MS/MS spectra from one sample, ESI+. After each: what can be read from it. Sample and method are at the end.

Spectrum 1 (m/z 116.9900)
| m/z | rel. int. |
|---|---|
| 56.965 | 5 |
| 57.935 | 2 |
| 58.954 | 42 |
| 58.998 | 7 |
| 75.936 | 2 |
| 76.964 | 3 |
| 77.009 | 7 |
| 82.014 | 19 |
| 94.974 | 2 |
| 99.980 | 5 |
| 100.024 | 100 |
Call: Reads as inorganic or metal-containing ion. A better scan would help confirm this. Estimated probability 0.78. Retention time: 0.2 min.

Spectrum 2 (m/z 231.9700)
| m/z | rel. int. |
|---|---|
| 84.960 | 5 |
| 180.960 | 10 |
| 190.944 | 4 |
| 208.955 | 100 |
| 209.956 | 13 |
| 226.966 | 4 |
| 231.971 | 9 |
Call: Reads as inorganic or metal-containing ion. Estimated probability 0.80. Retention time: 0.3 min.

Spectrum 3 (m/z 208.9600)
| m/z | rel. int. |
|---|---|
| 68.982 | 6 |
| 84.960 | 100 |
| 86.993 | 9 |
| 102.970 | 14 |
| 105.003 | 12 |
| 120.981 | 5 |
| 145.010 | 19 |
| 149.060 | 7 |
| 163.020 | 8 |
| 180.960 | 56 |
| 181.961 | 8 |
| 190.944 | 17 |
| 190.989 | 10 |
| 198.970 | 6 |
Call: Reads as inorganic or metal-containing ion. Estimated probability 0.65. Retention time: 0.3 min.

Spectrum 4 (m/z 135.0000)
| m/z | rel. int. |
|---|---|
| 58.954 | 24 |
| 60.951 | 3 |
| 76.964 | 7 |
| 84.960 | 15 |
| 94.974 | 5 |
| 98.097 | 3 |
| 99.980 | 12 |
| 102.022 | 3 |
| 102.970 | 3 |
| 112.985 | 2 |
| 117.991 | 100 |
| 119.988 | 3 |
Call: Reads as inorganic or metal-containing ion. Estimated probability 0.80. Retention time: 0.3 min.

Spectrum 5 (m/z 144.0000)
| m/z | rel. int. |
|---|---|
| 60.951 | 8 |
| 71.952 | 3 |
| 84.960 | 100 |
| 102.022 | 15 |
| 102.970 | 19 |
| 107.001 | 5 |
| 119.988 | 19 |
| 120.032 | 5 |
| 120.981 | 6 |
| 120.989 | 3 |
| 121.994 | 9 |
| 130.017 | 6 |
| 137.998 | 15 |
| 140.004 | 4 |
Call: Reads as inorganic or metal-containing ion. A better scan would help confirm this. Estimated probability 0.77. Retention time: 0.3 min.

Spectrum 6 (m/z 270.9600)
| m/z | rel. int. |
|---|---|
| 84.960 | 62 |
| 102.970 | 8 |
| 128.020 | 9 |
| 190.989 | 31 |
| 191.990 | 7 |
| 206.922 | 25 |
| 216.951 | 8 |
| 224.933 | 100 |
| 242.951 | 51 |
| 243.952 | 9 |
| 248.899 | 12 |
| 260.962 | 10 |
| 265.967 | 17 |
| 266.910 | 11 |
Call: Reads as inorganic or metal-containing ion. Estimated probability 0.80. Retention time: 0.3 min.

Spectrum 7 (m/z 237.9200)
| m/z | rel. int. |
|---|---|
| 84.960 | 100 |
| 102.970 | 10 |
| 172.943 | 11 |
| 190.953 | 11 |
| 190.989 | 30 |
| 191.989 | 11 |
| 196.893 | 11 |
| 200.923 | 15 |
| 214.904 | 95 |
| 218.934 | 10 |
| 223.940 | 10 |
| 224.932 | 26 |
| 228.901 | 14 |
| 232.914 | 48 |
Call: Reads as inorganic or metal-containing ion. Estimated probability 0.80. Retention time: 0.3 min.

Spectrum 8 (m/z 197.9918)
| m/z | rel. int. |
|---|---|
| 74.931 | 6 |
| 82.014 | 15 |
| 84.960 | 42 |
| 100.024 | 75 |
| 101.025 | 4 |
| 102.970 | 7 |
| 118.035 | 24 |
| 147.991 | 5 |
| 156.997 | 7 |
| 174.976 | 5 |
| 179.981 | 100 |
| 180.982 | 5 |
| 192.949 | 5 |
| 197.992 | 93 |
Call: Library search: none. Formula: undetermined. Precursor loses H2O to 179.981, SO3 to 118.035. Retention time: 0.3 min.

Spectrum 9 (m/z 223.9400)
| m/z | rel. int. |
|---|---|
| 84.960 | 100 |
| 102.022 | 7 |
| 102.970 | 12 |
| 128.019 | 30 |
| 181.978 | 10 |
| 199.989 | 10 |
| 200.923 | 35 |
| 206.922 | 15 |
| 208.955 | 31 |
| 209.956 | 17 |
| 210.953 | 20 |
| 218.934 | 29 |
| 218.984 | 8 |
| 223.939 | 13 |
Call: Reads as inorganic or metal-containing ion. Estimated probability 0.80. Retention time: 0.3 min.

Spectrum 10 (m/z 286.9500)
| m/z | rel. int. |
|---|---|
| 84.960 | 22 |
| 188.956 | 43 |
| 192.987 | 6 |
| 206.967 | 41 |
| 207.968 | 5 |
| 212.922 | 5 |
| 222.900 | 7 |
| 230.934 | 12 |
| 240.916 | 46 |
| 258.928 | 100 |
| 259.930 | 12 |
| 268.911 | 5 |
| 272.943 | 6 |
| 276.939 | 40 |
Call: Reads as inorganic or metal-containing ion. Estimated probability 0.80. Retention time: 0.3 min.

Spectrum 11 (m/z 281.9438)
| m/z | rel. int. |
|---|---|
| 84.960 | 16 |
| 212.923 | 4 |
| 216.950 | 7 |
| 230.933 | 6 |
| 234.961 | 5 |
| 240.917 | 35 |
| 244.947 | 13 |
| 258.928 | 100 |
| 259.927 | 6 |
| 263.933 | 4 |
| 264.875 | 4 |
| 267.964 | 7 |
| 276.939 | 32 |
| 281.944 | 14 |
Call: Reads as inorganic or metal-containing ion. Estimated probability 0.80. Retention time: 0.3 min.

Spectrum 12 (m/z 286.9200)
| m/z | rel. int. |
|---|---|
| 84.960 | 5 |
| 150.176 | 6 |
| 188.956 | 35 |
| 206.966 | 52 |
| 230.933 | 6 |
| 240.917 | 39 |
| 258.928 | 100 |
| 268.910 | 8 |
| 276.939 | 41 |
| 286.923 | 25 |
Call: Reads as inorganic or metal-containing ion. Estimated probability 0.80. Retention time: 0.3 min.

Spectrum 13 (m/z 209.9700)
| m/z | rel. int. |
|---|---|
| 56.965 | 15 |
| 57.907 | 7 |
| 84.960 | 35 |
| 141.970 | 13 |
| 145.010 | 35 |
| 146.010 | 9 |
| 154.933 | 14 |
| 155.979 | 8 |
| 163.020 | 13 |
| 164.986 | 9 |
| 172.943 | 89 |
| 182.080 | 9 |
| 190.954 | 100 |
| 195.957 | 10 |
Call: Reads as inorganic or metal-containing ion. Estimated probability 0.65. Retention time: 0.3 min.

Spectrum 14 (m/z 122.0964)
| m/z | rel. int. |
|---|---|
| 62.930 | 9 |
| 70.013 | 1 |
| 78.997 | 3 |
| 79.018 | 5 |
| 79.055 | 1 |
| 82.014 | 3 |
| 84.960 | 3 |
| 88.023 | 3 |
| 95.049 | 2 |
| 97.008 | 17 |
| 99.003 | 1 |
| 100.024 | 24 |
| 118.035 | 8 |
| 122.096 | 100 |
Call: Ion formula C8H12N+; adduct and structure open. Retention time: 0.5 min.

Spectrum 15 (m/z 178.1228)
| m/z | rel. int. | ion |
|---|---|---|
| 58.066 | 21 | C3H8N+ |
| 85.865 | 5 |  |
| 91.054 | 8 | C7H7+ (C4H9NO lost) |
| 112.094 | 5 |  |
| 119.049 | 53 | C8H7O+ (C3H9N lost) |
| 132.958 | 5 |  |
| 154.969 | 7 |  |
| 155.975 | 8 |  |
| 156.819 | 5 |  |
| 176.126 | 7 |  |
| 178.122 | 100 | precursor |
Call: Ion formula C11H16NO+; adduct and structure open. A better scan would help confirm this. Estimated probability 0.98. Retention time: 3.0 min.
Possible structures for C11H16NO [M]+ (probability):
  trimethyl(phenacyl)azanium, C[N+](C)(C)CC(=O)c1ccccc1, p=0.20
  (3-formylphenyl)methyl-trimethylazanium, C[N+](C)(C)Cc1cccc(C=O)c1, p=0.16
  (2-formylphenyl)methyl-trimethylazanium, C[N+](C)(C)Cc1ccccc1C=O, p=0.15
  (4-formylphenyl)methyl-trimethylazanium, C[N+](C)(C)Cc1ccc(C=O)cc1, p=0.03
  not listed, p=0.46

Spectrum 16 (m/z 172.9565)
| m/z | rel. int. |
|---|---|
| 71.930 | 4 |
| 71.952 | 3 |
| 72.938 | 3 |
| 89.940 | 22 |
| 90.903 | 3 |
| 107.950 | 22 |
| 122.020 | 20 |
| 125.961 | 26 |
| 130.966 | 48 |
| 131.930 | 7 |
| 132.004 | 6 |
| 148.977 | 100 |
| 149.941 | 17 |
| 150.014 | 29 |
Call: Reads as inorganic or metal-containing ion. Estimated probability 0.80. Retention time: 3.2 min.

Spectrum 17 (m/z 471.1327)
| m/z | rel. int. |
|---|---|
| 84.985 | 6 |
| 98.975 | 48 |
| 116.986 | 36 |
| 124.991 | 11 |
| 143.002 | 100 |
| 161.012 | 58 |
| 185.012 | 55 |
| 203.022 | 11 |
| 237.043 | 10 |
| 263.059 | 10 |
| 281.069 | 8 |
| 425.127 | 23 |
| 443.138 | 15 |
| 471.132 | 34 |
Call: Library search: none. Formula: undetermined. Precursor loses CO to 443.138, CH2O2 to 425.127. Retention time: 5.1 min.

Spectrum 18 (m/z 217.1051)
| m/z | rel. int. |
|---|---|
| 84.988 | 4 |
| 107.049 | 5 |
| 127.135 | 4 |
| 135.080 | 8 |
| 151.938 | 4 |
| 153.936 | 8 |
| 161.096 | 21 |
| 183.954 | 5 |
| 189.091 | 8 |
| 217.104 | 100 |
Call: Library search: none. Formula: undetermined. Retention time: 5.5 min.

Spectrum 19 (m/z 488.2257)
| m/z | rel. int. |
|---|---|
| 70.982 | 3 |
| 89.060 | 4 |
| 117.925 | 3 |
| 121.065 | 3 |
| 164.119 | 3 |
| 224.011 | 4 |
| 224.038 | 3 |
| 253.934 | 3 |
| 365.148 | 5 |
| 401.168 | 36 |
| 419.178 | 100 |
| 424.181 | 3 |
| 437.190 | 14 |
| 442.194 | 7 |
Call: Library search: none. Formula candidates: C19H39NO11P+ 0.16. Retention time: 6.5 min.

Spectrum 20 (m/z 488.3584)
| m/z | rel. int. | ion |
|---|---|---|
| 57.070 | 43 | C4H9+ |
| 89.060 | 98 |  |
| 121.065 | 55 | C8H9O+ |
| 133.086 | 52 |  |
| 147.080 | 8 | C10H11O+ |
| 165.091 | 39 | C10H13O2+ |
| 177.112 | 11 |  |
| 233.191 | 21 | C16H25O+ |
| 277.215 | 10 |  |
| 359.208 | 40 | C18H31O7+ |
| 401.167 | 66 |  |
| 419.178 | 100 |  |
| 420.178 | 11 |  |
| 471.332 | 10 | C26H47O7+ (NH3 lost) |
Call: Ion formula C26H50NO7+; adduct and structure open. Likely class: Benzene and substituted derivatives. Estimated probability 1.00. Retention time: 6.5 min.

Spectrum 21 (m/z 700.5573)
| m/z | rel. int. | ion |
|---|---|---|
| 51.064 | 5 |  |
| 57.063 | 7 |  |
| 57.070 | 15 | C4H9+ |
| 71.086 | 12 | C5H11+ |
| 85.101 | 10 | C6H13+ |
| 89.060 | 100 | C4H9O2+ |
| 133.086 | 43 | C6H13O3+ |
| 152.088 | 8 |  |
| 280.942 | 8 |  |
| 336.798 | 7 |  |
Call: [M+NH4]+ of C36H74O11; a weak lead is CCCCCCCCCCCCCCCCOCCOCCOCCOCCOCCOCCOCCOCCOCCOCCO or something close to it. Likely class: Organooxygen compounds. Estimated probability 0.57. Retention time: 8.5 min.
Possible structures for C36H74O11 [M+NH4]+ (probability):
  CCCCCCCCCCCCCCCCOCCOCCOCCOCCOCCOCCOCCOCCOCCOCCO, p=0.57
  not listed, p=0.43

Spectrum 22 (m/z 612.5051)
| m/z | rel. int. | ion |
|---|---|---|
| 57.070 | 30 | C4H9+ |
| 70.054 | 6 |  |
| 71.086 | 15 | C5H11+ |
| 85.101 | 12 | C6H13+ |
| 89.060 | 100 |  |
| 133.086 | 33 |  |
| 226.853 | 7 |  |
Call: [M+NH4]+ of C32H66O9; a weak lead is CCCCCCCCCCCCCCCCOCCOCCOCCOCCOCCOCCOCCOCCO or something close to it. Likely class: Organooxygen compounds. Estimated probability 0.68. Retention time: 8.6 min.
Possible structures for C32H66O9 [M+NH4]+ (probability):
  CCCCCCCCCCCCCCCCOCCOCCOCCOCCOCCOCCOCCOCCO, p=0.68
  not listed, p=0.32

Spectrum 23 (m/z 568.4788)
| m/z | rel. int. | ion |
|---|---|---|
| 55.916 | 5 |  |
| 57.070 | 26 | C4H9+ |
| 71.086 | 23 | C5H11+ |
| 85.101 | 12 | C6H13+ |
| 89.060 | 100 |  |
| 125.132 | 6 | C9H17+ |
| 133.086 | 63 |  |
| 141.869 | 7 |  |
| 177.112 | 11 |  |
| 202.157 | 6 |  |
Call: [M+NH4]+ of C30H62O8; a weak lead is CCCCCCCCCCCCCCCCOCCOCCOCCOCCOCCOCCOCCO or something close to it. Likely class: Organooxygen compounds. Estimated probability 0.64. Retention time: 8.6 min.
Possible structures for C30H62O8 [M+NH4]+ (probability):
  CCCCCCCCCCCCCCCCOCCOCCOCCOCCOCCOCCOCCO, p=0.64
  not listed, p=0.36

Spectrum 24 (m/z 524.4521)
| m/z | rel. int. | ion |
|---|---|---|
| 57.070 | 25 | C4H9+ |
| 71.086 | 25 | C5H11+ |
| 85.101 | 25 | C6H13+ |
| 89.060 | 100 |  |
| 133.086 | 49 |  |
| 183.889 | 6 |  |
| 206.946 | 5 |  |
| 245.955 | 6 |  |
| 283.176 | 9 | C12H27O7+ |
| 313.311 | 7 |  |
| 332.724 | 8 |  |
| 399.453 | 6 |  |
| 512.331 | 6 |  |
Call: [M+NH4]+ of C28H58O7; a weak lead is CCCCCCCCCCCCCCCCOCCOCCOCCOCCOCCOCCO or something close to it. Likely class: Organooxygen compounds. Estimated probability 0.64. Retention time: 8.6 min.
Possible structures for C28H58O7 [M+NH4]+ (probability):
  CCCCCCCCCCCCCCCCOCCOCCOCCOCCOCCOCCO, p=0.64
  not listed, p=0.36

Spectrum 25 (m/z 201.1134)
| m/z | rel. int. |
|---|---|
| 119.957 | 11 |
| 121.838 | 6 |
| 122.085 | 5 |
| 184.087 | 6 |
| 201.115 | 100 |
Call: Ion formula C11H13N4+; adduct and structure open. A better scan would help confirm this. Retention time: 8.9 min.

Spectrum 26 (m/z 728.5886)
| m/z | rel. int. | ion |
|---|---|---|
| 57.070 | 20 | C4H9+ |
| 64.900 | 3 |  |
| 69.070 | 4 | C5H9+ |
| 71.086 | 24 | C5H11+ |
| 73.065 | 6 | C4H9O+ |
| 83.086 | 6 | C6H11+ |
| 85.101 | 18 | C6H13+ |
| 87.044 | 6 | C4H7O2+ |
| 89.060 | 100 |  |
| 117.091 | 4 |  |
| 133.086 | 53 |  |
| 177.112 | 16 |  |
| 213.032 | 3 |  |
| 687.238 | 4 |  |
Call: [M+NH4]+ of C38H78O11; a weak lead is CCCCCCCCCCCCCCCCCCOCCOCCOCCOCCOCCOCCOCCOCCOCCOCCO or something close to it. Likely class: Organooxygen compounds. Estimated probability 0.69. Retention time: 9.1 min.
Possible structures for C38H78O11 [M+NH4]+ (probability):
  CCCCCCCCCCCCCCCCCCOCCOCCOCCOCCOCCOCCOCCOCCOCCOCCO, p=0.69
  not listed, p=0.31

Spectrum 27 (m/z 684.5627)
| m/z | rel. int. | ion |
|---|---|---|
| 57.070 | 15 | C4H9+ |
| 71.086 | 27 | C5H11+ |
| 83.086 | 5 | C6H11+ |
| 85.101 | 18 | C6H13+ |
| 87.044 | 7 | C4H7O2+ |
| 89.060 | 100 |  |
| 97.101 | 4 | C7H13+ |
| 117.091 | 6 | C6H13O2+ |
| 133.086 | 45 |  |
| 140.079 | 4 |  |
| 177.113 | 4 |  |
| 266.881 | 5 |  |
| 277.808 | 4 |  |
| 338.785 | 5 |  |
Call: [M+NH4]+ of C36H74O10; a weak lead is CCCCCCCCCCCCCCCCCCOCCOCCOCCOCCOCCOCCOCCOCCOCCO or something close to it. Likely class: Organooxygen compounds. Estimated probability 0.53. Retention time: 9.2 min.
Possible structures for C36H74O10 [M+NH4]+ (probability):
  CCCCCCCCCCCCCCCCCCOCCOCCOCCOCCOCCOCCOCCOCCOCCO, p=0.53
  not listed, p=0.47

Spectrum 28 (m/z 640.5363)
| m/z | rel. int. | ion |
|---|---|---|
| 57.070 | 24 | C4H9+ |
| 71.086 | 24 | C5H11+ |
| 73.065 | 5 | C4H9O+ |
| 83.086 | 5 | C6H11+ |
| 85.101 | 20 | C6H13+ |
| 89.060 | 100 |  |
| 90.951 | 3 |  |
| 97.101 | 6 | C7H13+ |
| 133.086 | 52 |  |
| 177.113 | 10 |  |
| 200.251 | 3 |  |
| 258.820 | 3 |  |
| 308.699 | 3 |  |
Call: [M+NH4]+ of C34H70O9; a weak lead is CCCCCCCCCCCCCCCCCCOCCOCCOCCOCCOCCOCCOCCOCCO or something close to it. Likely class: Organooxygen compounds. Estimated probability 0.62. Retention time: 9.2 min.
Possible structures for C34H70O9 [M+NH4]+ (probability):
  CCCCCCCCCCCCCCCCCCOCCOCCOCCOCCOCCOCCOCCOCCO, p=0.62
  not listed, p=0.38

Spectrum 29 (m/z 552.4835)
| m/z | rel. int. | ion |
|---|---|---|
| 57.070 | 24 | C4H9+ |
| 69.070 | 3 |  |
| 71.086 | 24 | C5H11+ |
| 83.085 | 2 |  |
| 85.101 | 19 | C6H13+ |
| 89.060 | 100 |  |
| 107.070 | 2 |  |
| 133.086 | 46 |  |
| 177.113 | 9 |  |
| 283.173 | 4 |  |
| 341.342 | 3 |  |
| 352.076 | 3 |  |
| 357.294 | 2 |  |
| 523.237 | 2 |  |
Call: [M+NH4]+ of C30H62O7; a weak lead is CCCCCCCCCCCCCCCCCCOCCOCCOCCOCCOCCOCCO or something close to it. Likely class: Organooxygen compounds. Estimated probability 0.66. Retention time: 9.2 min.
Possible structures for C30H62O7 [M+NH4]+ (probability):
  CCCCCCCCCCCCCCCCCCOCCOCCOCCOCCOCCOCCO, p=0.66
  not listed, p=0.34

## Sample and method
Source given for the study: C57BL/6N
MS platform: Q Exactive
Preparation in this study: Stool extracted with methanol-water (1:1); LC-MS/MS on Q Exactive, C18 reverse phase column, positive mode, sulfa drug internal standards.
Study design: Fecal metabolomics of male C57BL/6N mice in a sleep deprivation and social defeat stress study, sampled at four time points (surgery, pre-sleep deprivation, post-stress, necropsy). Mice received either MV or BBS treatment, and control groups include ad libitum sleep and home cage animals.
Material: drinking water
Extract: methanol-water (1:1)
Time: necropsy
Latitude and longitude as deposited: 42.06 N, 87.67 W
Method: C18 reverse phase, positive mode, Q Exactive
Study: ONR Primary - Stool
